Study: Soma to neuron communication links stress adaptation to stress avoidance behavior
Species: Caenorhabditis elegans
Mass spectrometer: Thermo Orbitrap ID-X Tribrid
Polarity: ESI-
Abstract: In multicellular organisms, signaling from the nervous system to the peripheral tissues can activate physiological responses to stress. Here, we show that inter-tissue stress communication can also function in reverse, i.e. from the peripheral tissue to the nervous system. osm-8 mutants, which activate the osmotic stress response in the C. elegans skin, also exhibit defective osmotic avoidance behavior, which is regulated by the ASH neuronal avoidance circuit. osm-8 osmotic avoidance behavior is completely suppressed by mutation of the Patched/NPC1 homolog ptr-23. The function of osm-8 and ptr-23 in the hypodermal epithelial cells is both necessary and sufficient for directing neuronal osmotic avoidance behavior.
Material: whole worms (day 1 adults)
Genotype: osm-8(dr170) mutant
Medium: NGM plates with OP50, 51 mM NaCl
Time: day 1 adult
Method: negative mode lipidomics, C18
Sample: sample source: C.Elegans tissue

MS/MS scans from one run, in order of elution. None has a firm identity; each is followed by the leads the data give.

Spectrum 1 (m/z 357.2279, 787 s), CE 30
intense (over 25%):
59.0139 [C2H3O2-]	87.0089 [C3H3O3-]	143.0714 [C7H11O3-]	160.9806	279.1241
moderate (5 to 25%):
243.0744
Result: Ion formula probably C19H33O6-. (p = 0.64) The spectrum may be mixed.

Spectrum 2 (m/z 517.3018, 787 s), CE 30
intense (over 25%):
59.0139 [C2H3O2-]	75.5755	96.2002	97.0661 [C6H9O-]	113.0609 [C6H9O2-]	166.2295	235.6527
Result: Ion formula probably C26H45O10-. Another ion of the same compound would help confirm this. (p = 0.59) The spectrum may be mixed.

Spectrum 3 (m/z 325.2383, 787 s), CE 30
intense (over 25%):
59.0140 [C2H3O2-]	281.2123 [C17H29O3- (loss of C2H4O)]	281.2515	325.2381 [C19H33O4- (precursor)]
Result: Ion formula probably C19H33O4-. This scan alone may not settle the call. (p = 0.71) The spectrum may be mixed.

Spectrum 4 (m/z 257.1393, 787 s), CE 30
intense (over 25%):
59.0136 [C2H3O2-]	75.8723	87.0090 [C3H3O3-]	100.9010	137.0607 [C8H9O2-]	153.0923 [C9H13O2-]	239.1298 [C13H19O4- (loss of H2O)]	257.1402 [C13H21O5- (precursor)]
moderate (5 to 25%):
90.1157	92.9565	239.9389	240.0955
Result: Ion formula probably C13H21O5-. (p = 0.85) The spectrum may be mixed.

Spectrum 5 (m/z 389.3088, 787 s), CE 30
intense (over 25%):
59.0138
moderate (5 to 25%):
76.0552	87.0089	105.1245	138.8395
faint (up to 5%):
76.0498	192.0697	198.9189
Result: Tentative formulas, best first: C22H45O3S- 0.44. The spectrum may be mixed.

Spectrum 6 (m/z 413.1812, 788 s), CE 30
intense (over 25%):
53.6644	59.0139 [C2H3O2-]
moderate (5 to 25%):
146.8621	310.9188
Result: Ion formula probably C20H29O9-. (p = 0.79) The spectrum may be mixed.

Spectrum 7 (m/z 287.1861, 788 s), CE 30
intense (over 25%):
59.0138 [C2H3O2-]
moderate (5 to 25%):
203.9734	227.9737	228.9815
faint (up to 5%):
73.0295 [C3H5O2-]	87.0085 [C3H3O3-]	113.0605 [C6H9O2-]
Result: Ion formula probably C15H27O5-. Another ion of the same compound would help confirm this. (p = 0.86) The spectrum may be mixed.

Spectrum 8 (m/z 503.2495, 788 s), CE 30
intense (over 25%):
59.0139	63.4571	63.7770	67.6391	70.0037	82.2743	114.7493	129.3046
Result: Ion formula probably C24H39O11-. Another ion of the same compound would help confirm this. Some main peaks are unassigned, so the spectrum may be mixed. The spectrum may be mixed.

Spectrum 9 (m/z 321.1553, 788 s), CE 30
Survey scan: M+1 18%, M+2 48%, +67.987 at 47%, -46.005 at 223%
intense (over 25%):
58.1879	59.0139 [C2H3O2-]	113.0610 [C6H9O2-]
moderate (5 to 25%):
72.7444
Result: Ion formula probably C14H25O8-. This scan alone may not settle the call. (p = 0.87)

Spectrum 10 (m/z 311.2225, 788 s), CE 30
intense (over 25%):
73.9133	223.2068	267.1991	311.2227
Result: The ion is C18H31O4-. This scan alone may not settle the call. The spectrum may be mixed.

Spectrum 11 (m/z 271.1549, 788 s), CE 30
intense (over 25%):
55.9013	59.0139 [C2H3O2-]	66.9306	87.0087 [C3H3O3-]	201.1806	213.1499 [C12H21O3- (loss of C2H2O2)]	227.1291 [C12H19O4- (loss of C2H4O)]	271.1549 [C14H23O5- (precursor)]
Result: Ion formula probably C14H23O5-. (p = 0.65) The spectrum may be mixed.

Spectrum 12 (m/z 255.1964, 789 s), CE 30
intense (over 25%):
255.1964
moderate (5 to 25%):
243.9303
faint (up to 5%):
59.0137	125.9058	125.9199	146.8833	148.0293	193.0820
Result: Ion formula probably C15H27O3-. This scan alone may not settle the call. The spectrum may be mixed.

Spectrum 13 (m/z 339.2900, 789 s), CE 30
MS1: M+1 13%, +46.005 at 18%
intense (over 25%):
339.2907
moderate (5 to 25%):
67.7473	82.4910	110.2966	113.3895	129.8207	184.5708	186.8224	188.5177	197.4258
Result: Ion formula probably C21H39O3-. This scan alone may not settle the call.

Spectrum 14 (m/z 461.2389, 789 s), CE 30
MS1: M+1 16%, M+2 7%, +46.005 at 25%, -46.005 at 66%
intense (over 25%):
59.0137 [C2H3O2-]	113.0614 [C6H9O2-]
moderate (5 to 25%):
57.0348 [C3H5O-]	97.0660 [C6H9O-]	97.9877	99.0455 [C5H7O2-]	100.8832	110.9272	138.9368	184.8678	291.8057
Result: Ion formula probably C22H37O10-. (p = 0.81)

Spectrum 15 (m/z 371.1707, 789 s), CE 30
intense (over 25%):
59.0137 [C2H3O2-]	87.0090 [C3H3O3-]
moderate (5 to 25%):
112.9873 [C4HO4-]	188.1574 [C14H20-•]	312.1662	338.6864
Result: The ion is C18H27O8-. This scan alone may not settle the call. (p = 0.96) The spectrum may be mixed.
